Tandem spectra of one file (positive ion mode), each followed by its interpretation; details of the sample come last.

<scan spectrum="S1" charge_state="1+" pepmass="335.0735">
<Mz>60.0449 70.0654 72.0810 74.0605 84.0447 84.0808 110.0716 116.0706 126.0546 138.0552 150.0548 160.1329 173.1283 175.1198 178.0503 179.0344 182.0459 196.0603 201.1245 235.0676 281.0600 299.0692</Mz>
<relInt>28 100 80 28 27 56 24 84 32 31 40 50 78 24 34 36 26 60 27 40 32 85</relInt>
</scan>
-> By mass alone: 138.0552 C7H8NO2+, 126.0546 C6H8NO2+, 116.0706 C5H10NO2+, 110.0716 C5H8N3+, 84.0808 C5H10N+, 84.0447 C4H6NO+, 74.0605 C3H8NO+, 72.0810 C4H10N+, 70.0654 C4H8N+, 60.0449 C2H6NO+. Commonly read as 110.0716 (histidine immonium), 84.0808 (lysine or pipecolate immonium), 84.0447 (glutamate or glutamine fragment), though other structures fit. RT 20 s.

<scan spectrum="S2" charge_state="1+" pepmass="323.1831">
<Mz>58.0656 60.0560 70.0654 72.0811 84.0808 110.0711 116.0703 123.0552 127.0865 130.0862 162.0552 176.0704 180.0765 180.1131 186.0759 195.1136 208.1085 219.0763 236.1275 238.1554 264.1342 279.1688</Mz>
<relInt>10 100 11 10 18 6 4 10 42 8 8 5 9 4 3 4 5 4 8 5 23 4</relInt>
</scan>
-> Best ion formula, uncertain: C14H23N6O3+. Confidence 0.58. RT 27 s.
Peaks:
- 264.1342 = C13H18N3O3+ (loss of CH5N3)
- 238.1554 = C12H20N3O2+ (loss of C2H3N3O)
- 219.0763 = C11H11N2O3+ (loss of C3H12N4)
- 208.1085 = C10H14N3O2+ (loss of C4H9N3O)
- 195.1136 = C10H15N2O2+ (loss of C4H8N4O)
- 180.1131 = C9H14N3O+ (loss of C5H9N3O2)
- 180.0765 = C8H10N3O2+ (loss of C6H13N3O)
- 176.0704 = C10H10NO2+ (loss of C4H13N5O)
- 162.0552 = C9H8NO2+ (loss of C5H15N5O)
- 130.0862 = C6H12NO2+ (loss of C8H11N5O)
- 127.0865 = C6H11N2O+ (loss of C8H12N4O2)
- 123.0552 = C6H7N2O+
- 110.0711 = C5H8N3+
- 84.0808 = C5H10N+
- 72.0811 = C4H10N+
- 70.0654 = C4H8N+
- 58.0656 = C3H8N+

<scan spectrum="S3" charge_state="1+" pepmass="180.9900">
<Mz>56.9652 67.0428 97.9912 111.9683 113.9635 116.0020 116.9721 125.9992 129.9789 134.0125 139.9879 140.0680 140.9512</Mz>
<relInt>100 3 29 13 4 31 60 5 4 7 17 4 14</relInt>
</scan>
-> Reads as inorganic or metal-containing ion. Confidence 0.80. RT 6 s.

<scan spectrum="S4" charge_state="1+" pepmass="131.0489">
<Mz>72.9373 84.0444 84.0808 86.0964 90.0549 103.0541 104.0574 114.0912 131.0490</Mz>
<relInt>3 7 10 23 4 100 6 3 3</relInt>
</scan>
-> Neutral losses: CO to 103.0541. By mass alone: 103.0541 C8H7+, 84.0808 C5H10N+. RT 31 s.

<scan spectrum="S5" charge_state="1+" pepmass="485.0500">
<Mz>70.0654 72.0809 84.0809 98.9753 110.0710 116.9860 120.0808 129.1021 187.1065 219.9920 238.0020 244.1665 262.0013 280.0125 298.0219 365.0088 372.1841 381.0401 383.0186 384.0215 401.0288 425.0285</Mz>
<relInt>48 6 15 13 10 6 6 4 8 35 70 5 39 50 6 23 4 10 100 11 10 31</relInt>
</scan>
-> Neutral losses: C2H4O2 to 425.0285. By mass alone: 120.0808 C8H10N+, 110.0710 C5H8N3+, 84.0809 C5H10N+, 72.0809 C4H10N+, 70.0654 C4H8N+. Commonly read as 70.0654 (proline immonium), though other structures fit. RT 31 s.

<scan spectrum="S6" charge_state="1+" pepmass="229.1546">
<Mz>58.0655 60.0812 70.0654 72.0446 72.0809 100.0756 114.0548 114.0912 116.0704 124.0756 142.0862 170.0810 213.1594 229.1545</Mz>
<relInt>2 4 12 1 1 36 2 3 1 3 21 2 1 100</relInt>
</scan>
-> [M]+ of C11H21N2O3; best candidate, uncertain: Tmap, CC(C(=O)N1CCCC1C(=O)[O-])[N+](C)(C)C. Class: Carboxylic acids and derivatives. Confidence 0.67. RT 19 s.
Peaks:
- 229.1545 = precursor
- 170.0810 = C8H12NO3+ (loss of C3H9N)
- 142.0862 = C7H12NO2+ (loss of C4H9NO)
- 124.0756 = C7H10NO+ (loss of C4H11NO2)
- 114.0912 = C6H12NO+ (loss of C5H9NO2)
- 114.0548 = C5H8NO2+ (loss of C6H13NO)
- 100.0756 = C5H10NO+ (loss of C6H11NO2)
- 70.0654 = C4H8N+ (loss of C7H13NO3)
- 60.0812 = C3H10N+ (loss of C8H11NO3)
- 58.0655 = C3H8N+ (loss of C8H13NO3)
Chance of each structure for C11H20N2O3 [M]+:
- 67% Tmap, CC(C(=O)N1CCCC1C(=O)[O-])[N+](C)(C)C
- 33% not listed

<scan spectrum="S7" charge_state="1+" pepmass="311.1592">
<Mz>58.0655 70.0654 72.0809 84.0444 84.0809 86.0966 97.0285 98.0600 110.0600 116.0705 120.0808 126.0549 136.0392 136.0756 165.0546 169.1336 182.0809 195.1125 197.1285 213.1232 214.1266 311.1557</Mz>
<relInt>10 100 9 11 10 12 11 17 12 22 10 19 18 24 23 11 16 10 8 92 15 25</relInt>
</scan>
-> Best ion formula, uncertain: C15H23N2O5+. Confidence 0.61. RT 33 s.
Peaks:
- 213.1232 = C10H17N2O3+ (loss of C5H6O2)
- 197.1285 = C10H17N2O2+ (loss of C5H6O3)
- 195.1125 = C10H15N2O2+ (loss of C5H8O3)
- 182.0809 = C9H12NO3+ (loss of C6H11NO2)
- 169.1336 = C9H17N2O+ (loss of C6H6O4)
- 165.0546 = C9H9O3+ (loss of C6H14N2O2)
- 136.0756 = C8H10NO+ (loss of C7H13NO4)
- 136.0392 = C7H6NO2+ (loss of C8H17NO3)
- 126.0549 = C6H8NO2+ (loss of C9H15NO3)
- 120.0808 = C8H10N+ (loss of C7H13NO5)
- 116.0705 = C5H10NO2+ (loss of C10H13NO3)
- 110.0600 = C6H8NO+
- 98.0600 = C5H8NO+
- 97.0285 = C5H5O2+
- 86.0966 = C5H12N+
- 84.0809 = C5H10N+
- 84.0444 = C4H6NO+
- 72.0809 = C4H10N+
- 70.0654 = C4H8N+
- 58.0655 = C3H8N+

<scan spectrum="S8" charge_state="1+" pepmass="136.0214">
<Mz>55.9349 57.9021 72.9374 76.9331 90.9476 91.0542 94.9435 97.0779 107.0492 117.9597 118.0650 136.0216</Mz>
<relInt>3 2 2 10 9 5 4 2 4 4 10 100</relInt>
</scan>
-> Reads as inorganic or metal-containing ion. A better scan would help confirm this. Confidence 0.78. RT 4 s.

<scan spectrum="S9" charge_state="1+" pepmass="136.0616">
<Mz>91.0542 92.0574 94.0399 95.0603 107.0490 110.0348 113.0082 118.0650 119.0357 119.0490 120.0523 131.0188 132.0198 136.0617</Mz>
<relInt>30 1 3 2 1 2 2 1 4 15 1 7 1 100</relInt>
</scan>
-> Composition C5H6N5+; not identified further. RT 19 s.

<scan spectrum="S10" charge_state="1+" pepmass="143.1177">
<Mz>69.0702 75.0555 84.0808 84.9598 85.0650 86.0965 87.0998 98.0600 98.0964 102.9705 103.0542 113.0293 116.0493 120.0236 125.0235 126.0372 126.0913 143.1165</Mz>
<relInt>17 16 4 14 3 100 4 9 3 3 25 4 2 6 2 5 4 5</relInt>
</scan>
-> Ion C7H15N2O+, likely [M+H]+ of C7H14N2O; structure open. Confidence 0.90. RT 34 s.
Peaks:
- 143.1165 = precursor
- 126.0913 = C7H12NO+ (loss of NH3)
- 98.0600 = C5H8NO+ (loss of C2H7N)
- 86.0965 = C5H12N+ (loss of C2H3NO)
- 75.0555 = C2H7N2O+ (loss of C5H8)
- 69.0702 = C5H9+ (loss of C2H6N2O)

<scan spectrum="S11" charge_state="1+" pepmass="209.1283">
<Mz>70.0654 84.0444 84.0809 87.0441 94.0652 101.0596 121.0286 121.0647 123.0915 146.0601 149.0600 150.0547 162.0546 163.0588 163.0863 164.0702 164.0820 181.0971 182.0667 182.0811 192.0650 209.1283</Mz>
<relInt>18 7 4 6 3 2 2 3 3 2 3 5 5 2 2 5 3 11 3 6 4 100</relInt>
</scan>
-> Best ion formula, uncertain: C11H17N2O2+. Confidence 0.80. RT 29 s.
Peaks:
- 209.1283 = precursor
- 181.0971 = C9H13N2O2+ (loss of C2H4)
- 164.0702 = C9H10NO2+ (loss of C2H7N)
- 163.0863 = C9H11N2O+ (loss of C2H6O)
- 150.0547 = C8H8NO2+ (loss of C3H9N)
- 149.0600 = C9H9O2+ (loss of C2H8N2)
- 146.0601 = C9H8NO+ (loss of C2H9NO)
- 123.0915 = C7H11N2+ (loss of C4H6O2)
- 121.0647 = C8H9O+ (loss of C3H8N2O)
- 121.0286 = C7H5O2+ (loss of C4H12N2)
- 101.0596 = C5H9O2+ (loss of C6H8N2)
- 94.0652 = C6H8N+ (loss of C5H9NO2)
- 87.0441 = C4H7O2+ (loss of C7H10N2)
- 84.0809 = C5H10N+ (loss of C6H7NO2)
- 84.0444 = C4H6NO+ (loss of C7H11NO)
- 70.0654 = C4H8N+ (loss of C7H9NO2)

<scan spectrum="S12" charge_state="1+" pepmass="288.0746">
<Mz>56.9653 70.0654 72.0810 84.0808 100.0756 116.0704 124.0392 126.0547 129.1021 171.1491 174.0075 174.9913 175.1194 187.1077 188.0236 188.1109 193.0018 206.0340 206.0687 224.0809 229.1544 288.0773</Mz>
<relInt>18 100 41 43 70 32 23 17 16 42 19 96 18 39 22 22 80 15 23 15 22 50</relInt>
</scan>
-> By mass alone: 129.1021 C6H13N2O+, 126.0547 C6H8NO2+, 124.0392 C6H6NO2+, 116.0704 C5H10NO2+, 100.0756 C5H10NO+, 84.0808 C5H10N+, 72.0810 C4H10N+, 70.0654 C4H8N+. Commonly read as 84.0808 (lysine or pipecolate immonium), 70.0654 (proline immonium), though other structures fit. RT 24 s.

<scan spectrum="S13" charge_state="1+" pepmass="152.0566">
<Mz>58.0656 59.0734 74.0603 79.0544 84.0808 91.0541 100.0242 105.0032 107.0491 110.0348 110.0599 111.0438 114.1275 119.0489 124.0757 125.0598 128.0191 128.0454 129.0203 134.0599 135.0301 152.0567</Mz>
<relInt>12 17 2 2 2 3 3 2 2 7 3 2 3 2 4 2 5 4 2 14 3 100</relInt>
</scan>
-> Composition C5H6N5O+; not identified further. RT 28 s.

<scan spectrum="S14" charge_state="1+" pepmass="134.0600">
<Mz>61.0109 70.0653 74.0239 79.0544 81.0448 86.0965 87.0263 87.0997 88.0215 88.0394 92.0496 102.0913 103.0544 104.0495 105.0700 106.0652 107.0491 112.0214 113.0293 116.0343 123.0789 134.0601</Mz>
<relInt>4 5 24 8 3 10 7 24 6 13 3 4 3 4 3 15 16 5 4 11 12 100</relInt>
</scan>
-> Ion C8H8NO+, likely [M+H]+ of C8H7NO; structure open. RT 30 s.

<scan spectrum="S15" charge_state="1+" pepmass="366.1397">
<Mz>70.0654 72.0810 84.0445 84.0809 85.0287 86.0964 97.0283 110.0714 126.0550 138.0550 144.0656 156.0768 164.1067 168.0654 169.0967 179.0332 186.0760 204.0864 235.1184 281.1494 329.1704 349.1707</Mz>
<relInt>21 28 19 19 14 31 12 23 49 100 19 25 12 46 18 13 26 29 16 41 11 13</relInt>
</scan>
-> Composition C14H24NO10+; not identified further. Confidence 1.00. RT 25 s.
Peaks:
- 235.1184 = C10H19O6+ (loss of C4H5NO4)
- 204.0864 = C8H14NO5+ (loss of C6H10O5)
- 186.0760 = C8H12NO4+ (loss of C6H12O6)
- 179.0332 = C9H7O4+ (loss of C5H17NO6)
- 168.0654 = C8H10NO3+ (loss of C6H14O7)
- 164.1067 = C10H14NO+
- 144.0656 = C6H10NO3+
- 138.0550 = C7H8NO2+
- 126.0550 = C6H8NO2+
- 97.0283 = C5H5O2+
- 86.0964 = C5H12N+
- 85.0287 = C4H5O2+
- 84.0809 = C5H10N+
- 84.0445 = C4H6NO+
- 72.0810 = C4H10N+
- 70.0654 = C4H8N+
Chance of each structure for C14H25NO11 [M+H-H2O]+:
- 20% Gal.beta.1-4GlcNAc, CC(=O)NC1C(O)OC(CO)C(OC2OC(CO)C(O)C(O)C2O)C1O
- 6% Glycan Lacto-N-biose, CC(=O)NC1C(O)OC(CO)C(O)C1OC1OC(CO)C(O)C(O)C1O
- 3% beta-Galf-(1->4)-GlcpNAc, CC(=O)NC1C(O)OC(CO)C(OC2OC(C(O)CO)C(O)C2O)C1O
- 71% not listed

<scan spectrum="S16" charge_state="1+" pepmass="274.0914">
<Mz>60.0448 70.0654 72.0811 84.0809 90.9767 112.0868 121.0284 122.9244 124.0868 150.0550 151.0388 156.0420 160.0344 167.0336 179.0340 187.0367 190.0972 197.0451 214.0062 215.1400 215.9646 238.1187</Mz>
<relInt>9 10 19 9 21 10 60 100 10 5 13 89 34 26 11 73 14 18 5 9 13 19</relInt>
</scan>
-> Best ion formula, uncertain: C11H16NO7+. A better scan would help confirm this. RT 15 s.

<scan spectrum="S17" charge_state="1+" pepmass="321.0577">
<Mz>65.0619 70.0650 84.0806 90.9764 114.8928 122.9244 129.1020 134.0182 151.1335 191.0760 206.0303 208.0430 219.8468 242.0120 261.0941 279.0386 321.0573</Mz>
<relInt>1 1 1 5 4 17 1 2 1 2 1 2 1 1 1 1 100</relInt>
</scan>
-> Best ion formula, uncertain: C13H14NaO8+. This ion alone may not settle the call. RT 16 s.

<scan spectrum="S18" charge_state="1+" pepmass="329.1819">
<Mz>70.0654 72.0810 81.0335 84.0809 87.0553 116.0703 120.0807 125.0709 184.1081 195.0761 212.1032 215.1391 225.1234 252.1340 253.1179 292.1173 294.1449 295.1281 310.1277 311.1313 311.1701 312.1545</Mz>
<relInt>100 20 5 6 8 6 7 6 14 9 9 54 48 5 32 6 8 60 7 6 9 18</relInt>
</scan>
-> Tentatively Asn-Pro-Val, CC(C)C(NC(=O)C1CCCN1C(=O)C(N)CC(N)=O)C(=O)O or a related isomer (C14H24N4O5, [M+H]+). Confidence 0.70. RT 29 s.
Peaks:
- 312.1545 = C14H22N3O5+ (loss of NH3)
- 311.1701 = C14H23N4O4+ (loss of H2O)
- 294.1449 = C14H20N3O4+ (loss of H2O + NH3)
- 253.1179 = C12H17N2O4+ (loss of C2H8N2O)
- 252.1340 = C12H18N3O3+ (loss of C2H7NO2)
- 225.1234 = C11H17N2O3+ (loss of C3H8N2O2)
- 215.1391 = C10H19N2O3+ (loss of C4H6N2O2)
- 212.1032 = C9H14N3O3+ (loss of C5H11NO2)
- 195.0761 = C9H11N2O3+ (loss of C5H14N2O2)
- 184.1081 = C8H14N3O2+ (loss of C6H11NO3)
- 125.0709 = C6H9N2O+
- 120.0807 = C8H10N+
- 116.0703 = C5H10NO2+
- 87.0553 = C3H7N2O+
- 84.0809 = C5H10N+
- 81.0335 = C5H5O+
- 72.0810 = C4H10N+
- 70.0654 = C4H8N+
Chance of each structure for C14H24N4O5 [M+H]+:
- 70% Asn-Pro-Val, CC(C)C(NC(=O)C1CCCN1C(=O)C(N)CC(N)=O)C(=O)O
- 30% not listed

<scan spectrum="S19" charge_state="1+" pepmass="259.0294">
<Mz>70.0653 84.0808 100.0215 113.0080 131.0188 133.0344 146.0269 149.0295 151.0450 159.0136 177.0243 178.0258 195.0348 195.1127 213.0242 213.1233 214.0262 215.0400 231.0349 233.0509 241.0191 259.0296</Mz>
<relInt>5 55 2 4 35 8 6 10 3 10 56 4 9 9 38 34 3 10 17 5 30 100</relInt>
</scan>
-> Neutral losses: H2O to 241.0191, CO to 231.0349, CO2 to 215.0400, CH2O2 to 213.0242. Tentative formulas, best first: C10H12ClN2O2S+, score 0.81. Top candidate: [M+H]+ of C10H11ClN2O2S. If C10H12ClN2O2S+: peaks explained: 241.0191 C10H10ClN2OS+, 231.0349 C9H12ClN2OS+, 215.0400 C9H12ClN2S+, 213.0242 C9H10ClN2S+, 177.0243 C6H10ClN2S+, 146.0269 C5H8NO2S+, 100.0215 C4H6NS+, 84.0808 C5H10N+, 70.0653 C4H8N+. RT 23 s.

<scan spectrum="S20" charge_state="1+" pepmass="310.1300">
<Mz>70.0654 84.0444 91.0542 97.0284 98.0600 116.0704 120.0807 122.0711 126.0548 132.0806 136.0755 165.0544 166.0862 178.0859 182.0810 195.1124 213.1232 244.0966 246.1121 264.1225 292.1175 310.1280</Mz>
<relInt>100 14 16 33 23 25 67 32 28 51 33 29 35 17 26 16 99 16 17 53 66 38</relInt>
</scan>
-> Best ion formula, uncertain: C15H20NO6+. Confidence 0.80. RT 32 s.
Peaks:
- 310.1280 = precursor
- 292.1175 = C15H18NO5+ (loss of H2O)
- 264.1225 = C14H18NO4+ (loss of CH2O2)
- 246.1121 = C14H16NO3+ (loss of CH2O2 + H2O)
- 244.0966 = C14H14NO3+ (loss of CH6O3)
- 182.0810 = C9H12NO3+ (loss of C6H8O3)
- 178.0859 = C10H12NO2+ (loss of C5H8O4)
- 166.0862 = C9H12NO2+ (loss of C6H8O4)
- 165.0544 = C9H9O3+ (loss of C6H11NO3)
- 136.0755 = C8H10NO+ (loss of C7H10O5)
- 132.0806 = C9H10N+ (loss of C6H10O6)
- 126.0548 = C6H8NO2+ (loss of C9H12O4)
- 120.0807 = C8H10N+ (loss of C7H10O6)
- 116.0704 = C5H10NO2+ (loss of C10H10O4)
- 98.0600 = C5H8NO+
- 97.0284 = C5H5O2+
- 91.0542 = C7H7+
- 84.0444 = C4H6NO+
- 70.0654 = C4H8N+

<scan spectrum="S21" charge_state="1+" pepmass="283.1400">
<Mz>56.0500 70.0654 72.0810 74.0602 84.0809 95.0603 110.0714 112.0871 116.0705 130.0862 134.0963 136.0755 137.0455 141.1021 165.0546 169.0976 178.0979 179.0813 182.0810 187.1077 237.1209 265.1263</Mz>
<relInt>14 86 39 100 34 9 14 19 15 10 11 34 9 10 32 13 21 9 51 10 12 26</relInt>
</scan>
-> Tentative formulas, best first: C12H19N4O4+, score 0.81. Top candidate: [M+H]+ of C12H18N4O4. If C12H19N4O4+: fragment formulas: 187.1077 C8H15N2O3+, 182.0810 C9H12NO3+, 179.0813 C9H11N2O2+, 178.0979 C9H12N3O+, 169.0976 C8H13N2O2+, 165.0546 C9H9O3+, 141.1021 C7H13N2O+, 137.0455 C5H5N4O+, 136.0755 C8H10NO+, 134.0963 C9H12N+, 130.0862 C6H12NO2+, 116.0705 C5H10NO2+, 112.0871 C5H10N3+, 110.0714 C5H8N3+, 95.0603 C5H7N2+, 84.0809 C5H10N+, 74.0602 C3H8NO+, 72.0810 C4H10N+, 70.0654 C4H8N+, 56.0500 C3H6N+. RT 28 s.

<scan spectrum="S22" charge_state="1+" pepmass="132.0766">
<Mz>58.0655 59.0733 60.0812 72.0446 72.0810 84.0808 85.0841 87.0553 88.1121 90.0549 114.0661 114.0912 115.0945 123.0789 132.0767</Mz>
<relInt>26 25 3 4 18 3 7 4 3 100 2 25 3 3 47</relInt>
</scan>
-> Ion C4H10N3O2+, likely [M+H]+ of C4H9N3O2; structure open. A better scan would help confirm this. Confidence 0.92. RT 17 s.
Peaks:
- 132.0767 = precursor
- 90.0549 = C3H8NO2+ (loss of CH2N2)
- 72.0446 = C3H6NO+ (loss of CH4N2O)
- 58.0655 = C3H8N+ (loss of CH2N2O2)
Chance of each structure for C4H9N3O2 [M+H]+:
- 39% Creatine, CN(CC(=O)O)C(=N)N
- 8% 2-carbamimidamidopropanoic acid, CC(NC(=N)N)C(=O)O
- 53% not listed

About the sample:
Source: Homo sapiens
Mass spectrometer: Q Exactive
Preparation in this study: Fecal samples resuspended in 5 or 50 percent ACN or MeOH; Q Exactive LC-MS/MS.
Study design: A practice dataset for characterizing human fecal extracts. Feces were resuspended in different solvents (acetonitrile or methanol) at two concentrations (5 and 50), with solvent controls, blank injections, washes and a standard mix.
Extract: 5% methanol
Material: feces
Dataset: Fecal characterization test dataset
Accession: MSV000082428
